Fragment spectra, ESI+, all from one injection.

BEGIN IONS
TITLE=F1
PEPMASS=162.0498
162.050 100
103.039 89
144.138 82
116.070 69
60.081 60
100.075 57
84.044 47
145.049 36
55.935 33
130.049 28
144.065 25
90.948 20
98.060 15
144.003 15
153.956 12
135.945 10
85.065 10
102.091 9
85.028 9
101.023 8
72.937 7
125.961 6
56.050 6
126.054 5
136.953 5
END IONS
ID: Tentative composition C4H8N3O4+. Possibly formed in the source. RT = 159 s

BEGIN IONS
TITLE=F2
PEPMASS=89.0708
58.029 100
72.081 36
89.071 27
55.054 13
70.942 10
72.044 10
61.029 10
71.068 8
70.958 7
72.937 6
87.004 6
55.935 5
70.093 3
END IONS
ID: [M+H]+ of C3H8N2O; a weak lead is 1,3-Dimethylurea, CNC(=O)NC or something close to it. Confidence 0.51. RT = 164 s.
Peaks:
58.029 C2H4NO+ (CH5N lost)
72.044 C3H6NO+ (NH3 lost)
89.071 C3H9N2O+ precursor
Chance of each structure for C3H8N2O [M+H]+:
1,3-Dimethylurea, CNC(=O)NC: 0.45
none of these: 0.55

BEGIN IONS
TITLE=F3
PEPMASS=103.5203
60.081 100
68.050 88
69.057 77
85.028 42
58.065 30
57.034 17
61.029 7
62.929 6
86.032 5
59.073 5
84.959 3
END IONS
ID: Formula: undetermined. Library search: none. RT = 164 s

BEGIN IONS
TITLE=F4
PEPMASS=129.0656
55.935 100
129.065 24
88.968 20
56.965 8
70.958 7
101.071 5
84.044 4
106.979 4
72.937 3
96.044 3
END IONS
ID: The ion is C5H9N2O2+. RT = 165 s

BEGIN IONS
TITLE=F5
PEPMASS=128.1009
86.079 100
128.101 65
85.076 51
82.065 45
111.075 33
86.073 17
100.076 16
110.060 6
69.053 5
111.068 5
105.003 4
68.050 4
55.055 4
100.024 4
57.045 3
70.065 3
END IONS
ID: The ion is C5H11N4+. What was isolated is the M+1 isotope of that ion. RT = 159 s

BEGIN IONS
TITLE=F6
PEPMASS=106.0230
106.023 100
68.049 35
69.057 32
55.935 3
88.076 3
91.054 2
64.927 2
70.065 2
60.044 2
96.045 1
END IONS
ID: Formula: undetermined. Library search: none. RT = 164 s

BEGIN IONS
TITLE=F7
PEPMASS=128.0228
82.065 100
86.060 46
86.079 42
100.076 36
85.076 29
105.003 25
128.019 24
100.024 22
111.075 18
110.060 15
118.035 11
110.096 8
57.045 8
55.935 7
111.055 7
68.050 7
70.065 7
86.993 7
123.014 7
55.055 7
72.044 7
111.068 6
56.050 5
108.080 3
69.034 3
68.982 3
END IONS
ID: Formula: undetermined. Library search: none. RT = 164 s

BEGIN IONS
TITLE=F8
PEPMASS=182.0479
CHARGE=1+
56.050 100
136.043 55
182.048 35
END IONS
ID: [M+H]+ of C5H11NO4S; probably methionine sulfone, CS(=O)(=O)CCC(N)C(=O)O or a near isomer. Class: Carboxylic acids and derivatives. Confidence 0.72. RT = 161 s.
Peaks:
56.050 C3H6N+
136.043 C4H10NO2S+ (CH2O2 lost)
182.048 C5H12NO4S+ precursor
Chance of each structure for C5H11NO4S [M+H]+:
methionine sulfone, CS(=O)(=O)CCC(N)C(=O)O: 0.43
none of these: 0.57

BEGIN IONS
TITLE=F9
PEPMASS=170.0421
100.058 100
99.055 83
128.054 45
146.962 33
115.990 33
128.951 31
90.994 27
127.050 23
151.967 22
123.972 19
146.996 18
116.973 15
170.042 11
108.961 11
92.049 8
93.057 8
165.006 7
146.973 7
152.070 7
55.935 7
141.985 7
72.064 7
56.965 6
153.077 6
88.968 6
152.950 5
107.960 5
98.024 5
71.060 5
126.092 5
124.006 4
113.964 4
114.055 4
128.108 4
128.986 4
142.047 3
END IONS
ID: Formula: undetermined. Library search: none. RT = 163 s

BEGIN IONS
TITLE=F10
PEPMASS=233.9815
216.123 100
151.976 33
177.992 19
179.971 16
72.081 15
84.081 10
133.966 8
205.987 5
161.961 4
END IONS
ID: Likely metal adduct ion. Confidence 0.51. RT = 162 s

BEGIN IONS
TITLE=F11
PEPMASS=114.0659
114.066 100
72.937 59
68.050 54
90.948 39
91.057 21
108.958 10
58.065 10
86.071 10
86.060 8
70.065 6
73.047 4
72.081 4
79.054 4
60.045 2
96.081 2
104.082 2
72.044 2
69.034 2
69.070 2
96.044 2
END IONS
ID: Tentative composition C4H8N3O+. RT = 161 s

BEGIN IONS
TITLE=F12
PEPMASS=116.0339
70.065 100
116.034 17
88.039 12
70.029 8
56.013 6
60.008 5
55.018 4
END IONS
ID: The ion is C4H6NO3+. This ion alone may not settle the call. Much of the strong signal is not assigned to this ion. RT = 159 s

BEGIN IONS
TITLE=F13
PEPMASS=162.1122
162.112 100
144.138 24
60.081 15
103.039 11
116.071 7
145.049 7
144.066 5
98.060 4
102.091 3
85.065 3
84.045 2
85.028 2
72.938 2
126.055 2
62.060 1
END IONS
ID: The ion is C7H16NO3+. Confidence 0.99. RT = 159 s.
Peaks:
60.081 C3H10N+
62.060 C2H8NO+
84.045 C4H6NO+ (C3H10O2 lost)
85.028 C4H5O2+ (C3H11NO lost)
85.065 C5H9O+ (C2H7NO2 lost)
98.060 C5H8NO+ (C2H8O2 lost)
102.091 C5H12NO+ (C2H4O2 lost)
103.039 C4H7O3+ (C3H9N lost)
116.071 C5H10NO2+ (C2H6O lost)
162.112 C7H16NO3+ precursor

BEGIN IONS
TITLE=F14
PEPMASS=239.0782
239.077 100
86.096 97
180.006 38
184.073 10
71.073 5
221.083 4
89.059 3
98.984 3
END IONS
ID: Mass differences fit C3H9N to 180.006. Low-mass fragments fit 86.096 C5H12N+. Ranked ion formulas (unconfirmed): C7H16N2O5P+ 0.46. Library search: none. RT = 159 s

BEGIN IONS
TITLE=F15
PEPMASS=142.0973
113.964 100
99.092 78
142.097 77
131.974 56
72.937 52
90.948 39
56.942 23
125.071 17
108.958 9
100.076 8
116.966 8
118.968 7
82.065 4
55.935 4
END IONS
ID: Likely inorganic or metal-containing ion. Confidence 0.80. RT = 164 s

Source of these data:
Organism: Homo sapiens
Preparation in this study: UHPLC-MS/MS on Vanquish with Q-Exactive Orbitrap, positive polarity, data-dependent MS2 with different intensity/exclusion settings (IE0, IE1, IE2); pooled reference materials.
Sample: method: LC-MS/MS positive, data-dependent MS2 setting IE2; material: serum (reference material SRM 909c)
Data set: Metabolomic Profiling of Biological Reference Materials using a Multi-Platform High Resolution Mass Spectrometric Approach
